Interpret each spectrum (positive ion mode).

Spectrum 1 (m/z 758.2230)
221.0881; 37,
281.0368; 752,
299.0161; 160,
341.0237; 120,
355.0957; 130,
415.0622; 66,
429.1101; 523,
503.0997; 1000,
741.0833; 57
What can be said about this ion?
Likely siloxane background ion. This scan alone may not settle the call. RT = 22.6 min

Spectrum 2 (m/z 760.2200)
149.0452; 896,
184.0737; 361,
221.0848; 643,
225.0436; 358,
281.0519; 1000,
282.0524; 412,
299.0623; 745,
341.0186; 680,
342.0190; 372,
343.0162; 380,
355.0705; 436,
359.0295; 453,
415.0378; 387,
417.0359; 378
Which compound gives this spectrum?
Small ions: 149.0452 C5H9O5+. RT = 22.6 min

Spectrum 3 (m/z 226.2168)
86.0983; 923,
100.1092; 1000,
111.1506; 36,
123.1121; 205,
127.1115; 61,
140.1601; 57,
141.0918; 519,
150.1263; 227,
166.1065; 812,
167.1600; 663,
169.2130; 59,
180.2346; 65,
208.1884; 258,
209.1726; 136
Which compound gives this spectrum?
Best ion formula, uncertain: C14H28NO+. This scan alone may not settle the call. Much of the strong signal is not assigned to this ion. RT = 22.7 min

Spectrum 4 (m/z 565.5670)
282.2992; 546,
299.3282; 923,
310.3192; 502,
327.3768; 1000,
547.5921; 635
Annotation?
Best ion formula, uncertain: C36H73N2O2+. This scan alone may not settle the call. Much of the strong signal is not assigned to this ion. RT = 22.7 min

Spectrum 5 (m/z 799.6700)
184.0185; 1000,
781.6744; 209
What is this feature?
The ion is C46H92N2O6P+. This scan alone may not settle the call. RT = 22.7 min

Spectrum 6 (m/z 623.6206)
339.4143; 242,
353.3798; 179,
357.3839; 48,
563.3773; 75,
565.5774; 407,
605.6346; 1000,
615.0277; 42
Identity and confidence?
Likely inorganic or metal-containing ion. RT = 22.7 min

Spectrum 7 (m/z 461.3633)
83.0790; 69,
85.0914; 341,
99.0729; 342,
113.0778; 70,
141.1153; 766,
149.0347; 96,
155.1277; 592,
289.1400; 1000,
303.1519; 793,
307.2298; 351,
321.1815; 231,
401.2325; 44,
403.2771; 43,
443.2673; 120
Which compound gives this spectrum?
The ion is C29H49O4+. This scan alone may not settle the call. Much of the strong signal is not assigned to this ion. RT = 22.8 min

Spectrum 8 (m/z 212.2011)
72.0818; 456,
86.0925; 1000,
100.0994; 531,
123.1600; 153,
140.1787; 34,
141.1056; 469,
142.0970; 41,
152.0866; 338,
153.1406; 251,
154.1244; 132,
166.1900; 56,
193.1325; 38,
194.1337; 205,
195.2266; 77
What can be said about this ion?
Best ion formula, uncertain: C13H26NO+. Much of the strong signal is not assigned to this ion. RT = 22.9 min

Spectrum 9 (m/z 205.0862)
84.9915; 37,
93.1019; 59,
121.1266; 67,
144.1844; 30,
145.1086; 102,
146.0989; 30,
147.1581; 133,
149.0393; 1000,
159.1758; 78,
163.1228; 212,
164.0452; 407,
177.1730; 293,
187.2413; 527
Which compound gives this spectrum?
C12H13O3+; most likely C12H12O3 as [M+H]+. No structure assigned. RT = 22.9 min

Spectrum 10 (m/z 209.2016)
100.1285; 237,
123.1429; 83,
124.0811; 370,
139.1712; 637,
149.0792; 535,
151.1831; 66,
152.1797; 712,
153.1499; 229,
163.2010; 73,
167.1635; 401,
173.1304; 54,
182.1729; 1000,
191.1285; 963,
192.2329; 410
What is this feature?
The ion is C13H25N2+. This scan alone may not settle the call. RT = 23.1 min

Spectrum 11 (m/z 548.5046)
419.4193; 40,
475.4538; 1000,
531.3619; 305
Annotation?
The ion is C35H66NO3+. This scan alone may not settle the call. RT = 23.2 min

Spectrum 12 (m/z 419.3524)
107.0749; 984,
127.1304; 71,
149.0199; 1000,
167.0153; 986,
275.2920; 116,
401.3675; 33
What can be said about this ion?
Best ion formula, uncertain: C27H47O3+. This scan alone may not settle the call. Much of the strong signal is not assigned to this ion. RT = 23.2 min

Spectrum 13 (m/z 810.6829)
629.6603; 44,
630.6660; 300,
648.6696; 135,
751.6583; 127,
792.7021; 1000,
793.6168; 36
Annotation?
Best ion formula, uncertain: C48H92NO8+. Much of the strong signal is not assigned to this ion. RT = 23.3 min

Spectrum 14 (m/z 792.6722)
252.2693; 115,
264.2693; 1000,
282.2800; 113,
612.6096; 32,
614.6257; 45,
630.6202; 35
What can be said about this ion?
Likely the lipid HexCer 42:2;O2 (C48H91NO8, [M+H-H2O]+). RT = 23.3 min.
Annotated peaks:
- 252.2693: C17H34N+
- 264.2693: C18H34N+
- 282.2800: C18H36NO+
- 614.6257: C42H80NO+

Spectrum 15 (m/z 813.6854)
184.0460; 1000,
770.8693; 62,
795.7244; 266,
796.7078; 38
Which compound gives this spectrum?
Best ion formula, uncertain: C47H94N2O6P+. This scan alone may not settle the call. RT = 23.3 min

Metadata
Mass spectrometer: LTQ Velos ETD
Study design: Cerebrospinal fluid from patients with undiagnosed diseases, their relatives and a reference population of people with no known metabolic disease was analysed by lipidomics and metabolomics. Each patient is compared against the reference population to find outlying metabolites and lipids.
Run type: pooled QC
Method: LC-MS/MS lipidomics, positive mode
Dataset: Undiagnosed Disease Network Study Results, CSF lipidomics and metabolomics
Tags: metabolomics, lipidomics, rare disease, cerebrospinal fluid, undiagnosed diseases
